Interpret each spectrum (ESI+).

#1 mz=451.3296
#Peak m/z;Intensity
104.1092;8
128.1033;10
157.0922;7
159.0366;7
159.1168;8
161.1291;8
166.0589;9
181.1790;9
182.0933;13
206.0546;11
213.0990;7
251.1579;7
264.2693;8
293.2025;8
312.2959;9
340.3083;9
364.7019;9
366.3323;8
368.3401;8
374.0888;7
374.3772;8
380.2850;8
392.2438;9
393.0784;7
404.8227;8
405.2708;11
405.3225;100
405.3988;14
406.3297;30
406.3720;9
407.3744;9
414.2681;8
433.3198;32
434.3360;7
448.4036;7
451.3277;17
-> Neutral losses: H2O to 433.3198, CH2O2 to 405.3225. Small ions: 159.1168 C12H15+. Candidate ion formulas, none certain: C24H43N4O4+ (score 0.10, explains 58%). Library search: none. RT = 9.3 min

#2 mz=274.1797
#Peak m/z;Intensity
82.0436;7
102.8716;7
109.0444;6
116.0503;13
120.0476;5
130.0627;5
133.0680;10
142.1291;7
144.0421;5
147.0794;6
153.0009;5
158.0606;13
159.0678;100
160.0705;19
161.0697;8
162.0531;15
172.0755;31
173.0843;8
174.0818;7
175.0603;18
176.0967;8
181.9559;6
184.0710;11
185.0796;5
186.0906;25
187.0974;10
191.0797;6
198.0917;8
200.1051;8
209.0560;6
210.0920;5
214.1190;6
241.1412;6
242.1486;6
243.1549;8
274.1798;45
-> Likely formula C17H23NO2 ([M+H]+, ion C17H24NO2+). RT = 5.8 min.
Peak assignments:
  116.0503: C8H6N+
  147.0794: C10H11O+
  158.0606: C10H8NO+
  172.0755: C11H10NO+
  186.0906: C12H12NO+ (C5H12O lost)
  274.1798: C17H24NO2+ (precursor)

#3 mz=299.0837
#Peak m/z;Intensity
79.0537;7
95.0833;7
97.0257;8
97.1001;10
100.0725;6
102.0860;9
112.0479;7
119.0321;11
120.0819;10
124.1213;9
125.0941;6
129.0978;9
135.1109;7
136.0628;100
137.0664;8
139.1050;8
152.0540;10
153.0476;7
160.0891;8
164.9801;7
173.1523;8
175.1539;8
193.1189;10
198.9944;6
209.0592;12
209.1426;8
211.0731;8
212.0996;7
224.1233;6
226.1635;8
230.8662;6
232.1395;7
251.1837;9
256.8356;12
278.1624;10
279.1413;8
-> Small ions: 120.0819 C8H10N+, 97.1001 C7H13+. No confident formula. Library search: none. RT = 2.5 min

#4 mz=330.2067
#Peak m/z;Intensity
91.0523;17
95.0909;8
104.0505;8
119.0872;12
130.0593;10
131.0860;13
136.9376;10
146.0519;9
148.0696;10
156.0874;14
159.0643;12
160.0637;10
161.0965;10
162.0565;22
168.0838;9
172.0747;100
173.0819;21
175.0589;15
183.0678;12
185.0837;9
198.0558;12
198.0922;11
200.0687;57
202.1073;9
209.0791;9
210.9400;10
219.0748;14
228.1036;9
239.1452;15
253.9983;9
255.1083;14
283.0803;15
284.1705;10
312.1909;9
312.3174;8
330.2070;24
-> Best ion formula, uncertain: C20H28NO3+. RT = 6.2 min

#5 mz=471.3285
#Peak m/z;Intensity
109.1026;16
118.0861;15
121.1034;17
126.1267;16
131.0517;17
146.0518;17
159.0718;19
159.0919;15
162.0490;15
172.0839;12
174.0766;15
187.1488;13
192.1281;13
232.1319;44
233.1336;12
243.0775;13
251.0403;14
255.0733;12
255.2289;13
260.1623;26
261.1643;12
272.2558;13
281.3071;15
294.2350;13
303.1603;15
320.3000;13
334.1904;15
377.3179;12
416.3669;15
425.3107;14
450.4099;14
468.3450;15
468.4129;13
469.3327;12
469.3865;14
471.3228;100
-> Small ions: 126.1267 C8H16N+, 118.0861 C5H12NO2+, 109.1026 C8H13+. No confident formula. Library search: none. RT = 10.7 min

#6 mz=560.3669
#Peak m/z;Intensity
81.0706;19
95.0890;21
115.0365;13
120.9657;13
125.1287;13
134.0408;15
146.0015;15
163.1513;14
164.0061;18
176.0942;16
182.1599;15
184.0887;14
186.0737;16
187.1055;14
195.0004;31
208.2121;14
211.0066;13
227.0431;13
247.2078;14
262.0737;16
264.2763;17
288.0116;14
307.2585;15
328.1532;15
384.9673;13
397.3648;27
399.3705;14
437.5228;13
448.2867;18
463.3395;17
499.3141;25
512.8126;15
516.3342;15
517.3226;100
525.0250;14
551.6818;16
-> Tentatively the lipid LPE 22:0 (C27H56NO7P, [M+Na]+). RT = 8.9 min

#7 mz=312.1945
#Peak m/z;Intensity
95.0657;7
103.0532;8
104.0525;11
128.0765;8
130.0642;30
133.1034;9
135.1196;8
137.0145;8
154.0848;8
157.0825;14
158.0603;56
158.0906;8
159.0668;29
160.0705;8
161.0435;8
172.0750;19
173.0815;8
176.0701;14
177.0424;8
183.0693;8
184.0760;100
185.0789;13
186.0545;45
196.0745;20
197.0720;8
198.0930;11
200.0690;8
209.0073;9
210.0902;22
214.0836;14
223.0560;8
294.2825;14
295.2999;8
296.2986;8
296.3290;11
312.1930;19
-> Candidate ion formulas, none certain: C20H26NO2+ (score 0.56, explains 63%). The first would be C20H25NO2 as [M+H]+. Under C20H26NO2+: assigned ions: 210.0902 C14H12NO+, 200.0690 C12H10NO2+, 198.0930 C13H12NO+, 196.0745 C13H10NO+, 186.0545 C11H8NO2+, 184.0760 C12H10NO+, 176.0701 C10H10NO2+, 172.0750 C11H10NO+, 158.0603 C10H8NO+, 130.0642 C9H8N+, 103.0532 C8H7+. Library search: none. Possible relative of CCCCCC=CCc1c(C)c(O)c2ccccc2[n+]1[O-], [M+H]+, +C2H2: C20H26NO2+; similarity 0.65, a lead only. RT = 6.3 min

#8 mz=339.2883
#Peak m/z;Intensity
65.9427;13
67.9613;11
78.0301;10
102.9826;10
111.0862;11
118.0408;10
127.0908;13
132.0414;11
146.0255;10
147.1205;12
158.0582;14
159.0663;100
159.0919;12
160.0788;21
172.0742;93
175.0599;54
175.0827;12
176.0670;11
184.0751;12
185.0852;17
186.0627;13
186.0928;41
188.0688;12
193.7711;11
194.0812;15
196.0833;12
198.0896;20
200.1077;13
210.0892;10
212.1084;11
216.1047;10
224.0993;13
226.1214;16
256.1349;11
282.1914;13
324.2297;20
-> No confident formula. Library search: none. RT = 7.3 min

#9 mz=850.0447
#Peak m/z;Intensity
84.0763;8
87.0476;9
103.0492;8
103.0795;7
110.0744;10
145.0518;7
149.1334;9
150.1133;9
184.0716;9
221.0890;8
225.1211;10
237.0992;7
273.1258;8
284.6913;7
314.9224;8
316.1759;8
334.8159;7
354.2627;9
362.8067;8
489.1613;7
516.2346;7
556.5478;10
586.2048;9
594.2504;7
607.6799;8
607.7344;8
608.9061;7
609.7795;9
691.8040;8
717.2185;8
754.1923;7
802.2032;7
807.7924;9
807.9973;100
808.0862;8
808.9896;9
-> Neutral losses: C3H6 to 807.9973. Small ions: 149.1334 C11H17+, 103.0492 C3H7N2O2+. No confident formula. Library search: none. RT = 13.5 min

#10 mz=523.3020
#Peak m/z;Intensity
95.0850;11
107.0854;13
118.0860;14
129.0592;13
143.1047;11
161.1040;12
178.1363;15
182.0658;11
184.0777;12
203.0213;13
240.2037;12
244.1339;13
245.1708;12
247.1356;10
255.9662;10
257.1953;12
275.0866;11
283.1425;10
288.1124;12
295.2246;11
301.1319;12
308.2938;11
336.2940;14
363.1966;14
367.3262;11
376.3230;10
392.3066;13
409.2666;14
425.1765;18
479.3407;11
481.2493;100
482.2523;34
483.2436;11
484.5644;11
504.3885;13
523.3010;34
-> Small ions: 118.0860 C5H12NO2+, 107.0854 C8H11+. No confident formula. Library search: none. RT = 9.1 min

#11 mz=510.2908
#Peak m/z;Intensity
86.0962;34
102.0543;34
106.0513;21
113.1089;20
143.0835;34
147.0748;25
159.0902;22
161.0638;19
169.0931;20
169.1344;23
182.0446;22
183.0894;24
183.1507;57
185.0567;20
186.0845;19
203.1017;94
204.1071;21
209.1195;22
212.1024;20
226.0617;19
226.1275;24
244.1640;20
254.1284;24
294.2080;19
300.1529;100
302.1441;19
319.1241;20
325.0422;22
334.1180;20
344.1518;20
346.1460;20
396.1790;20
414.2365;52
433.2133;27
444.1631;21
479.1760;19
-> Small ions: 102.0543 C4H8NO2+, 86.0962 C5H12N+. No confident formula. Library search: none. RT = 2.8 min

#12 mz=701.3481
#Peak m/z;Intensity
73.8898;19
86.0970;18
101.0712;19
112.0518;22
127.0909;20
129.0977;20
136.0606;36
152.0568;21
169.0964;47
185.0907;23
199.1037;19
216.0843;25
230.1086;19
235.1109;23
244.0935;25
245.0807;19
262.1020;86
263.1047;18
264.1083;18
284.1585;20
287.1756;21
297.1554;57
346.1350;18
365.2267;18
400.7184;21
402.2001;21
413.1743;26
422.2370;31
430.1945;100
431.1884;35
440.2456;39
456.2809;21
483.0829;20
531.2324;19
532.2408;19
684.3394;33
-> Small ions: 101.0712 C4H9N2O+, 86.0970 C5H12N+. Candidate ion formulas, none certain: C29H49N8O12+ (score 0.10, explains 96%). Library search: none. RT = 2.7 min

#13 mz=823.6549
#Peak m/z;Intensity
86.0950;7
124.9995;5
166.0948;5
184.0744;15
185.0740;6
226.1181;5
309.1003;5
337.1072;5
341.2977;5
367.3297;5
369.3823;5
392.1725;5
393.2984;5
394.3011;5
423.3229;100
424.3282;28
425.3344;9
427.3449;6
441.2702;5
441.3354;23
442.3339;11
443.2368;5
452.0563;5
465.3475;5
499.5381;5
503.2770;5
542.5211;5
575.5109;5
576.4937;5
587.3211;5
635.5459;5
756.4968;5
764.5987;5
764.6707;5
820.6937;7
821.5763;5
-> Best ion formula, uncertain: C54H88NaO4+. RT = 9.6 min

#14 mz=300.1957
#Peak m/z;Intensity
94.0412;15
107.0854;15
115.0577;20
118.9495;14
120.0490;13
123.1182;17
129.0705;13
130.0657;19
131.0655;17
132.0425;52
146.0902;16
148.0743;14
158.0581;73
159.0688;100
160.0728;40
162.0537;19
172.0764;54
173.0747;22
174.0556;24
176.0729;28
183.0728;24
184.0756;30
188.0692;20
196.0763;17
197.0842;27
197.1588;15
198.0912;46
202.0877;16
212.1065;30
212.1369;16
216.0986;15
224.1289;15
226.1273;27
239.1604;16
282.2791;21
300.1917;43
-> [M+H]+ of C19H25NO2; a weak lead is CCCCCCC=CCc1c(C)c(O)c2ccccc2[n+]1[O-] or something close to it. Much of the strong signal is not assigned to this ion. RT = 6.2 min

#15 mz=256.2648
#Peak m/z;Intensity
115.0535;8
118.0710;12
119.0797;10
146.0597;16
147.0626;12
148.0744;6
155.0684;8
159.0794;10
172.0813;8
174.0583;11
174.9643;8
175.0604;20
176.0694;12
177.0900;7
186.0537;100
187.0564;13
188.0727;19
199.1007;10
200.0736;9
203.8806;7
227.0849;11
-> Best ion formula, uncertain: C16H34NO+. Possibly formed in the source. Much of the strong signal is not assigned to this ion. RT = 9.3 min

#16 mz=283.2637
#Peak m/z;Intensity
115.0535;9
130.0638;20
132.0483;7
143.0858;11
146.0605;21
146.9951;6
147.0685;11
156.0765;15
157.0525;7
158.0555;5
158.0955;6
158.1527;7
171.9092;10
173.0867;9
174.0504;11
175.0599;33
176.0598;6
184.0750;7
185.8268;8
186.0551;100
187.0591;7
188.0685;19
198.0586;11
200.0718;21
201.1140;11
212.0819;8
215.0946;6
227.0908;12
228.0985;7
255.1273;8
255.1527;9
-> Best ion formula, uncertain: C18H35O2+. Much of the strong signal is not assigned to this ion. RT = 11.9 min

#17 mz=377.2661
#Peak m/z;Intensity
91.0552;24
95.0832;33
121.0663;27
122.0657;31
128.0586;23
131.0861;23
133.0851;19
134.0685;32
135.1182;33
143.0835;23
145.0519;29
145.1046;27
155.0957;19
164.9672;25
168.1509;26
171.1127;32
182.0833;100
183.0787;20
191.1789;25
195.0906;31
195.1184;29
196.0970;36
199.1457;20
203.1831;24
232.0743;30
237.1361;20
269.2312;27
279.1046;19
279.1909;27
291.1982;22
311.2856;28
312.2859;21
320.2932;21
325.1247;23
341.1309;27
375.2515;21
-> Best ion formula, uncertain: C23H37O4+. This scan alone may not settle the call. Much of the strong signal is not assigned to this ion. RT = 8.1 min

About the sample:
Organism listed for the study: Homo sapiens
Acquired on: maXis
Preparation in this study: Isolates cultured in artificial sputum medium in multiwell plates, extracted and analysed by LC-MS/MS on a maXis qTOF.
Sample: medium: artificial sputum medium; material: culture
Title: CF Strains ASM Media
Accession: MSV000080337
